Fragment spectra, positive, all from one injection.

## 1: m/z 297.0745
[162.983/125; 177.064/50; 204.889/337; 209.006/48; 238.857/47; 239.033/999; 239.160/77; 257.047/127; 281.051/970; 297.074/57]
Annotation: Likely siloxane background ion. RT 0.3 min.

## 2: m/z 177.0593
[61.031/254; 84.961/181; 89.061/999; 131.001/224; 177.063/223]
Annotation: Low-mass fragments fit 89.061 C4H9O2+. Candidate ion formulas, none certain: C7H13O3S+ (score 0.11, explains 39%). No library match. RT 0.5 min.

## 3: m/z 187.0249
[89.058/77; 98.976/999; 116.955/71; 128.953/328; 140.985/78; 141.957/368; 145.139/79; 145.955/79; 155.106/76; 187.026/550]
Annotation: Likely inorganic or metal-containing ion. RT 9.0 min.

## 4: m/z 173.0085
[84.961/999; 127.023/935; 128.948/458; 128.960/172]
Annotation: Likely inorganic or metal-containing ion. RT 9.2 min.

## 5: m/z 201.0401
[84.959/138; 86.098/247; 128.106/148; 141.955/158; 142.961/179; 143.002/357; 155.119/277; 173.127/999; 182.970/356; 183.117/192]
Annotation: No formula scored well. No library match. RT 9.2 min.

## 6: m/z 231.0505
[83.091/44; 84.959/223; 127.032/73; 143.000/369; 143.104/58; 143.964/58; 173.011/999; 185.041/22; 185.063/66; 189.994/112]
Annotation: Candidate ion formulas, none certain: C10H15O2S2+ (score 0.19, explains 48%). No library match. RT 9.2 min.

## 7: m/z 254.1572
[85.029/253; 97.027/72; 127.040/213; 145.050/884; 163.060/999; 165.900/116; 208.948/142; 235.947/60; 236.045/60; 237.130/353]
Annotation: C10H24NO6+; most likely C10H20O6 as [M+NH4]+. No structure assigned. Much of the strong signal is not assigned to this ion. RT 9.3 min.

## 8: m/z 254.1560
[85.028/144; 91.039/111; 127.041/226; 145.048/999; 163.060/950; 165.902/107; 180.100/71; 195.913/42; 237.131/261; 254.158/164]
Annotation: Best ion formula, uncertain: C10H24NO6+. Much of the strong signal is not assigned to this ion. RT 9.4 min.

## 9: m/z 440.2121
[127.086/152 "C6H11N2O+"; 155.080/272; 268.126/132 "C7H18N5O6+"; 286.137/496; 325.148/205 "C14H21N4O5+"; 338.062/47; 383.179/63 "C18H27N2O7+"; 422.194/49; 422.211/136; 440.213/999 "C19H30N5O7+ (precursor)"]
Annotation: Tentatively NCC(=O)N1CCCC1C(=O)N1CC(O)CC1C(=O)NCC(=O)N1CCCC1C(=O)O or a related isomer (C19H29N5O7, [M+H]+). A better scan would help confirm this. RT 9.5 min.
Candidates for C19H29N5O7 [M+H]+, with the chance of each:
- 35% NCC(=O)N1CCCC1C(=O)N1CC(O)CC1C(=O)NCC(=O)N1CCCC1C(=O)O
- 65% something else

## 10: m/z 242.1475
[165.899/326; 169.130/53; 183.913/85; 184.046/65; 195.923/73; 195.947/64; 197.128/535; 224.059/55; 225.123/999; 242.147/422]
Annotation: Neutral losses: NH3 to 225.123, CH3NO to 197.128. No formula scored well. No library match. RT 9.7 min.

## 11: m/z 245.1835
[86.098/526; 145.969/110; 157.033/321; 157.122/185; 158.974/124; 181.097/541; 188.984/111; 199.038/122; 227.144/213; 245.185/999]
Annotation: C12H25N2O3+; most likely C12H24N2O3 as [M+H]+. No structure assigned. RT 9.9 min.

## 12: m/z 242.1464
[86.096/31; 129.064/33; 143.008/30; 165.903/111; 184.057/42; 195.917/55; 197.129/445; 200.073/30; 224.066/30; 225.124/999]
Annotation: Candidate ion formulas, none certain: C9H21N3NaO3+ (score 0.22, explains 48%). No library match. RT 9.9 min.

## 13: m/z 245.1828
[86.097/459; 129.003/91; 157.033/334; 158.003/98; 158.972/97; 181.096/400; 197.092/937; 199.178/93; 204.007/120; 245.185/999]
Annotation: Ion formula C12H25N2O3+; adduct and structure open. A better scan would help confirm this. RT 10.0 min.

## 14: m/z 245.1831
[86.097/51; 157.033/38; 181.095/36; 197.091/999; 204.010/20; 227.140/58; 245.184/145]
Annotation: Best ion formula, uncertain: C12H25N2O3+. A better scan would help confirm this. Much of the strong signal is not assigned to this ion. RT 10.1 min.

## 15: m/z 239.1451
[89.061/638 "C4H9O2+ from *CCOCCO"; 133.086/999 "C6H13O3+ from *CCOCCOCCO"; 151.096/81 "C6H15O4+ from *OCCOCCOCCO"; 165.010/57; 177.113/233 "C8H17O4+ from *CCOCCOCCOCCO"; 193.015/46; 193.044/81; 195.108/34; 195.122/92 "C8H19O5+"; 221.127/38]
Annotation: Likely pentaethylene glycol, OCCOCCOCCOCCOCCO (C10H22O6, [M+H]+). RT 10.1 min.
Candidates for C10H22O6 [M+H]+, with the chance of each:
- 87% pentaethylene glycol, OCCOCCOCCOCCOCCO
- 13% something else

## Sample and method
Organism: Aspergillus sydowii
Mass spectrometer: TripleTOF 5600
This injection: treatment: 1 M NaCl (optimal); strain: EXF-12860; material: culture supernatant; time: 4 days; method: TripleTOF 5600+ positive, Phenyl-Hexyl nanoLC
Study: Untargeted Metabolomics of cell-free extracts from Aspergillus sydowii grown under low- and high-salt conditions
Repository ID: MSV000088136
